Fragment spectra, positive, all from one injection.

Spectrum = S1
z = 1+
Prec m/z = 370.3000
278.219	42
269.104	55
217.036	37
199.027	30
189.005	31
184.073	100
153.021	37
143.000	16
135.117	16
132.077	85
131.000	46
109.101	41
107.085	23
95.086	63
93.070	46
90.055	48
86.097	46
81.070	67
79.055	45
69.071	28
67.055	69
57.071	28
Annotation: Fragments with one fitting formula: 109.101 C8H13+, 95.086 C7H11+, 93.070 C7H9+, 90.055 C3H8NO2+, 86.097 C5H12N+, 81.070 C6H9+, 79.055 C6H7+, 69.071 C5H9+, 67.055 C5H7+, 57.071 C4H9+. No confident formula. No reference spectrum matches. Eluted at 6.6 min.

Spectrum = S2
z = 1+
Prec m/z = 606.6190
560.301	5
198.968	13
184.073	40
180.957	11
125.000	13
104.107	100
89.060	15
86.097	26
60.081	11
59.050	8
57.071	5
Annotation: Fragments with one fitting formula: 104.107 C5H14NO+, 89.060 C4H9O2+, 86.097 C5H12N+, 60.081 C3H10N+, 59.050 C3H7O+, 57.071 C4H9+. No confident formula. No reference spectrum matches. Eluted at 6.8 min.

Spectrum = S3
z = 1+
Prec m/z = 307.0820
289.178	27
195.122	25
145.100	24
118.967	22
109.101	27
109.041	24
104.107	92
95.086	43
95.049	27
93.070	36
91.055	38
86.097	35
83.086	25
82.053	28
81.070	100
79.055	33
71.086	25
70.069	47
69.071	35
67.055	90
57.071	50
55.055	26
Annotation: Tentative composition C16H11N4O3+. The call may need more than this one scan. Eluted at 6.9 min.

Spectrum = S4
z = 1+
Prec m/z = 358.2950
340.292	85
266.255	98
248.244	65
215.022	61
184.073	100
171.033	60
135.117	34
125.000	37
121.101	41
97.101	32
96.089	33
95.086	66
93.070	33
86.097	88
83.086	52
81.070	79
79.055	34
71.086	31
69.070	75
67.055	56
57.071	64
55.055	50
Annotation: Fragments with one fitting formula: 97.101 C7H13+, 95.086 C7H11+, 93.070 C7H9+, 86.097 C5H12N+, 83.086 C6H11+, 81.070 C6H9+, 79.055 C6H7+, 71.086 C5H11+, 69.070 C5H9+, 67.055 C5H7+, 57.071 C4H9+, 55.055 C4H7+. No confident formula. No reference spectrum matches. Eluted at 6.9 min.

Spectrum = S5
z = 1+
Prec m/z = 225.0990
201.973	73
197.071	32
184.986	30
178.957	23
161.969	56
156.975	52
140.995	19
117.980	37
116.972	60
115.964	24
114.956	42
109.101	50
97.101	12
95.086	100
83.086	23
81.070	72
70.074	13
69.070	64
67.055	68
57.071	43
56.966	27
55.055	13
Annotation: Likely inorganic or metal-containing ion. A better scan would help confirm this. Confidence 0.78. Eluted at 7.0 min.

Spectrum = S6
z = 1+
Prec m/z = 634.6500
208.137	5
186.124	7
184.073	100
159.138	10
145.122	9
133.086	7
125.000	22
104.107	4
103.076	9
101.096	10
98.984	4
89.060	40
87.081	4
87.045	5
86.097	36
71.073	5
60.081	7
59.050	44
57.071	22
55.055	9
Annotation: Fragments with one fitting formula: 89.060 C4H9O2+, 86.097 C5H12N+, 60.081 C3H10N+, 59.050 C3H7O+, 57.071 C4H9+, 55.055 C4H7+. No confident formula. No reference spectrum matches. Eluted at 7.0 min.

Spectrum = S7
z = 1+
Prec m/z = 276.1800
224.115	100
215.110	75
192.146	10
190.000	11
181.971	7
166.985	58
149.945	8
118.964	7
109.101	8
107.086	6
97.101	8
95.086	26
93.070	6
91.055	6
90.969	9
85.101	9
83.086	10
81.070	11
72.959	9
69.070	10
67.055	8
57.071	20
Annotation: Tentative composition C13H26NO5+. A better scan would help confirm this. Some main peaks are unassigned, so the spectrum may be mixed. Eluted at 7.1 min.

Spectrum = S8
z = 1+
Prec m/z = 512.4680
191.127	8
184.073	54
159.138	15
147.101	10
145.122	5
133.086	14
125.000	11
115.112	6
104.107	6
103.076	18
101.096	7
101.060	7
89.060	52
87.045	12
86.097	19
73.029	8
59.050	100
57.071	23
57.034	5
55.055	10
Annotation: Fragments with one fitting formula: 104.107 C5H14NO+, 89.060 C4H9O2+, 87.045 C4H7O2+, 86.097 C5H12N+, 73.029 C3H5O2+, 59.050 C3H7O+, 57.071 C4H9+, 57.034 C3H5O+, 55.055 C4H7+. No confident formula. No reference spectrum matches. Eluted at 7.3 min.

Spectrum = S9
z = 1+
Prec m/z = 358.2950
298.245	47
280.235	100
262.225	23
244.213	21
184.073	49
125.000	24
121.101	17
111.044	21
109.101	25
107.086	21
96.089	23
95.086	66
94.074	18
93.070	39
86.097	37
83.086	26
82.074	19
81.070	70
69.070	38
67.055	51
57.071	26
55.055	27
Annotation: Fragments with one fitting formula: 109.101 C8H13+, 107.086 C8H11+, 95.086 C7H11+, 93.070 C7H9+, 86.097 C5H12N+, 83.086 C6H11+, 81.070 C6H9+, 69.070 C5H9+, 67.055 C5H7+, 57.071 C4H9+, 55.055 C4H7+. No confident formula. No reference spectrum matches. Eluted at 7.3 min.

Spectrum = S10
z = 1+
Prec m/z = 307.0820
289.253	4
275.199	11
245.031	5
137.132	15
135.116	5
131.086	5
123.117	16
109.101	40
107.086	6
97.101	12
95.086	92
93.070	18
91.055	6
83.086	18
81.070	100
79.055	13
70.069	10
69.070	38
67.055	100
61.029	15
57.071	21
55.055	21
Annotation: Candidate ion formulas, none certain: C15H15O7+ (score 0.64, explains 89%). If C15H15O7+: main product ions: 131.086 C10H11+, 107.086 C8H11+, 95.086 C7H11+, 93.070 C7H9+, 91.055 C7H7+, 81.070 C6H9+, 79.055 C6H7+, 69.070 C5H9+, 67.055 C5H7+, 61.029 C2H5O2+, 57.071 C4H9+, 55.055 C4H7+. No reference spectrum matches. Eluted at 7.4 min.

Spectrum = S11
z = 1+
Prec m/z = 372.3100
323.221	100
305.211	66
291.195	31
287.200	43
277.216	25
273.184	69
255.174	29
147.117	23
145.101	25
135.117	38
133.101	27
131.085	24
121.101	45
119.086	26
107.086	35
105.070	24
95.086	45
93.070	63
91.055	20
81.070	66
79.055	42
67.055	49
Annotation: Composition C21H42NO4+; not identified further. A better scan would help confirm this. Confidence 0.97. Eluted at 7.4 min.
Assigned peaks: 277.216 C18H29O2+ loss of C3H13NO2 | 147.117 C11H15+ | 145.101 C11H13+ | 135.117 C10H15+ | 133.101 C10H13+ | 131.085 C10H11+ | 121.101 C9H13+ | 119.086 C9H11+ | 107.086 C8H11+ | 105.070 C8H9+ | 95.086 C7H11+ | 93.070 C7H9+ | 91.055 C7H7+ | 81.070 C6H9+ | 79.055 C6H7+ | 67.055 C5H7+

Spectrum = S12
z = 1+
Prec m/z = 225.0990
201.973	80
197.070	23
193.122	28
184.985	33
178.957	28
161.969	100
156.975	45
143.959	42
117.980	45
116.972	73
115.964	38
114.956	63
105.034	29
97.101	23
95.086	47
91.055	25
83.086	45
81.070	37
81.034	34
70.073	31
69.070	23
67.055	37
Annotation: Likely inorganic or metal-containing ion. A better scan would help confirm this. Confidence 0.78. Eluted at 7.4 min.

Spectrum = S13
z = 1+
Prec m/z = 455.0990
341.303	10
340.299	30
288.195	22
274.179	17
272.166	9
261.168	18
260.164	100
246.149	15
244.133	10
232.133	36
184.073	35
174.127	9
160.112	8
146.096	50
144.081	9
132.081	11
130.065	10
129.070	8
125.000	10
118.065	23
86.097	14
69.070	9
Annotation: Fragments with one fitting formula: 132.081 C9H10N+, 86.097 C5H12N+, 69.070 C5H9+. No confident formula. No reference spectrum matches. Eluted at 7.6 min.

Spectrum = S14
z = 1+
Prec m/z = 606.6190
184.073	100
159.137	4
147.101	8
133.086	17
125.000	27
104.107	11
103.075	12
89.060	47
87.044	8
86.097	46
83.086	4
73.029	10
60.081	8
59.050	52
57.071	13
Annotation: Fragments with one fitting formula: 104.107 C5H14NO+, 89.060 C4H9O2+, 87.044 C4H7O2+, 86.097 C5H12N+, 73.029 C3H5O2+, 60.081 C3H10N+, 59.050 C3H7O+, 57.071 C4H9+. No confident formula. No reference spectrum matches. Eluted at 7.6 min.

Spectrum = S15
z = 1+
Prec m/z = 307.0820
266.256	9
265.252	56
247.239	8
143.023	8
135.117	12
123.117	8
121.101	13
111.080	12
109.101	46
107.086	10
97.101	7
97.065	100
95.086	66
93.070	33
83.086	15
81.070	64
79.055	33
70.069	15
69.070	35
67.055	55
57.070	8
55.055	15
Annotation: Candidate ion formulas, none certain: C15H15O7+ (score 0.52, explains 80%). If C15H15O7+: fragments: 111.080 C7H11O+, 107.086 C8H11+, 97.065 C6H9O+, 95.086 C7H11+, 93.070 C7H9+, 81.070 C6H9+, 79.055 C6H7+, 69.070 C5H9+, 67.055 C5H7+, 57.070 C4H9+, 55.055 C4H7+. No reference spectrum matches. Eluted at 7.8 min.

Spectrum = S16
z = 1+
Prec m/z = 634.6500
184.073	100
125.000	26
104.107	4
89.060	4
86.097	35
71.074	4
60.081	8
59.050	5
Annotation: Fragments with one fitting formula: 86.097 C5H12N+, 60.081 C3H10N+, 59.050 C3H7O+. No confident formula. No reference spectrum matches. Eluted at 7.8 min.

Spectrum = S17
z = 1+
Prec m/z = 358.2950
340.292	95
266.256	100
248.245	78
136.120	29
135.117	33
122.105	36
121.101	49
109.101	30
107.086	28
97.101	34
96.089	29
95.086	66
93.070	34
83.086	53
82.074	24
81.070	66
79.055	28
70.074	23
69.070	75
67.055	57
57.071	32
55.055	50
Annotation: Composition C20H40NO4+; not identified further. A better scan would help confirm this. Confidence 0.92. Eluted at 7.8 min.
Assigned peaks: 135.117 C10H15+ | 121.101 C9H13+ | 109.101 C8H13+ | 107.086 C8H11+ | 97.101 C7H13+ | 95.086 C7H11+ | 93.070 C7H9+ | 83.086 C6H11+ | 81.070 C6H9+ | 79.055 C6H7+ | 69.070 C5H9+ | 67.055 C5H7+ | 57.071 C4H9+ | 55.055 C4H7+

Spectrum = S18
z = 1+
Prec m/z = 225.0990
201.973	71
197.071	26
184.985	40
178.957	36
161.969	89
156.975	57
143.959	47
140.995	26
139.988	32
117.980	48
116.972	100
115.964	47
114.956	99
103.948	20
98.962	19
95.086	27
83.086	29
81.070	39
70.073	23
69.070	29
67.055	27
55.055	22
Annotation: Likely inorganic or metal-containing ion. A better scan would help confirm this. Confidence 0.78. Eluted at 7.9 min.

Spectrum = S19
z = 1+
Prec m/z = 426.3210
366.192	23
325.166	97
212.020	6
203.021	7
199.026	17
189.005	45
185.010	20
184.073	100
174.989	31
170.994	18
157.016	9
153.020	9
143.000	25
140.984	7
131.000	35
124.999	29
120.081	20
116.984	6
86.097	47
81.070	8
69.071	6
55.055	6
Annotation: Fragments with one fitting formula: 86.097 C5H12N+, 81.070 C6H9+, 69.071 C5H9+, 55.055 C4H7+. No confident formula. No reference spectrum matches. Eluted at 7.9 min.

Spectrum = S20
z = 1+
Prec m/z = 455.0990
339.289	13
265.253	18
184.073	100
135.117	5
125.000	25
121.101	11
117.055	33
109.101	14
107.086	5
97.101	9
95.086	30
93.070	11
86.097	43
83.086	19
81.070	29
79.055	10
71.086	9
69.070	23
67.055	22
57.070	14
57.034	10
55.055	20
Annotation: Fragments with one fitting formula: 117.055 C5H9O3+, 109.101 C8H13+, 97.101 C7H13+, 95.086 C7H11+, 93.070 C7H9+, 86.097 C5H12N+, 83.086 C6H11+, 81.070 C6H9+, 79.055 C6H7+, 71.086 C5H11+, 69.070 C5H9+, 67.055 C5H7+, 57.070 C4H9+, 57.034 C3H5O+, 55.055 C4H7+. No confident formula. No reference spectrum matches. Eluted at 8.0 min.

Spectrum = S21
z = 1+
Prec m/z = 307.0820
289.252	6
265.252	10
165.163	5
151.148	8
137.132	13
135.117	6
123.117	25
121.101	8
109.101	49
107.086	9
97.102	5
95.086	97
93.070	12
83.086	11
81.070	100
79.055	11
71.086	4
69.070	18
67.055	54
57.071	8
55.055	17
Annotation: Candidate ion formulas, none certain: C15H15O7+ (score 0.61, explains 83%). If C15H15O7+: fragment formulas: 107.086 C8H11+, 95.086 C7H11+, 93.070 C7H9+, 81.070 C6H9+, 79.055 C6H7+, 69.070 C5H9+, 67.055 C5H7+, 57.071 C4H9+, 55.055 C4H7+. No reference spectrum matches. Eluted at 8.2 min.

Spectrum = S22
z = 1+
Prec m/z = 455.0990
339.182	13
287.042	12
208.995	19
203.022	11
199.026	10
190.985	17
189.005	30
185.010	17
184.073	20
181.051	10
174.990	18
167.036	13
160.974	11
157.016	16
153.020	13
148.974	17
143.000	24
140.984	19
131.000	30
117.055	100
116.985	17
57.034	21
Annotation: Fragments with one fitting formula: 117.055 C5H9O3+, 57.034 C3H5O+. No confident formula. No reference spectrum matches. Eluted at 8.3 min.

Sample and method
Sample origin: Papio
Mass spectrometer: Q Exactive
Preparation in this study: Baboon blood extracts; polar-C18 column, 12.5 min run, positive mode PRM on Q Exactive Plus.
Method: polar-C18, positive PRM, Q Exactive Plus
Material: blood
Title: Massive UTEP BB Pos PRM 04192019
MassIVE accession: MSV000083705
